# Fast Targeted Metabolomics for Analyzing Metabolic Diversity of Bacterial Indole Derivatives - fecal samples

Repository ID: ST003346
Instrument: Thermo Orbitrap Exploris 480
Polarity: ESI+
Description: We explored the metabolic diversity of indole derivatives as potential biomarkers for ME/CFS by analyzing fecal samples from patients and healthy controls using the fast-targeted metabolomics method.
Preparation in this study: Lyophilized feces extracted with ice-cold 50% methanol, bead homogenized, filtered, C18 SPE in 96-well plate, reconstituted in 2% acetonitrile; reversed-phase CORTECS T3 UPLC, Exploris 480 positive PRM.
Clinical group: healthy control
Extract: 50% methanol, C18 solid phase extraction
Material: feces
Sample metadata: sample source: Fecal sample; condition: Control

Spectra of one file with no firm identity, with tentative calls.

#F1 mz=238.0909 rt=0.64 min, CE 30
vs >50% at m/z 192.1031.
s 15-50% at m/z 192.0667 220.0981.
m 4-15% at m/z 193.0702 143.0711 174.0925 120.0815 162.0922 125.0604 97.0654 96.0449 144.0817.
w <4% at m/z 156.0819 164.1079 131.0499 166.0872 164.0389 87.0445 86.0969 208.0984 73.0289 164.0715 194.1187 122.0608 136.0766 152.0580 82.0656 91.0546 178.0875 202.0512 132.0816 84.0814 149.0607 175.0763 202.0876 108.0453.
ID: Ranked ion formulas (unconfirmed): C12H16NO2S+, score 0.09. By mass alone: 125.0604 C7H9O2+, 120.0815 C8H10N+, 97.0654 C6H9O+.

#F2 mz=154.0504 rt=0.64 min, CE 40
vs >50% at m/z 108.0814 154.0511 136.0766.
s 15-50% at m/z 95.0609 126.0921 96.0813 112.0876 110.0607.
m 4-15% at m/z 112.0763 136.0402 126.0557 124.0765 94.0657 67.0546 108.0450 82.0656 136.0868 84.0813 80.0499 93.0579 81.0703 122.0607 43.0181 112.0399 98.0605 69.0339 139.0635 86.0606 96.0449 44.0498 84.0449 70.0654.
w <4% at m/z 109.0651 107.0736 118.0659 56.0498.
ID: Ion C7H8NO3+, likely [M+H]+ of C7H7NO3; structure open.

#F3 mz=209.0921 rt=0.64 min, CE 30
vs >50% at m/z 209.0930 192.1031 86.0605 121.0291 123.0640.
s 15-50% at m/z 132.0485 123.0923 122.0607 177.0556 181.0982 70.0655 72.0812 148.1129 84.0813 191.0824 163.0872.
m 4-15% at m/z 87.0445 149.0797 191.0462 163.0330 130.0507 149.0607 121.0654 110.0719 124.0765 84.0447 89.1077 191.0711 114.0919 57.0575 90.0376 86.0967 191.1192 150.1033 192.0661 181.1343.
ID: Ion C10H13N2O3+, likely [M+H]+ of C10H12N2O3; structure open. Estimated probability 0.81.
Assigned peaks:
  70.0655 C4H8N+
  72.0812 C4H10N+
  84.0447 C4H6NO+
  84.0813 C5H10N+
  86.0605 C4H8NO+
  87.0445 C4H7O2+
  121.0291 C7H5O2+ loss of C3H8N2O
  121.0654 C8H9O+ loss of C2H4N2O2
  122.0607 C7H8NO+ loss of C3H5NO2
  123.0923 C7H11N2+ loss of C3H2O3
  124.0765 C7H10NO+ loss of C3H3NO2
  130.0507 C5H8NO3+ loss of C5H5N
  149.0607 C9H9O2+ loss of CH4N2O
  163.0872 C9H11N2O+ loss of CH2O2
  181.0982 C9H13N2O2+ loss of CO
  191.0824 C10H11N2O2+ loss of H2O
  192.0661 C10H10NO3+ loss of NH3
  209.0930 C10H13N2O3+ precursor
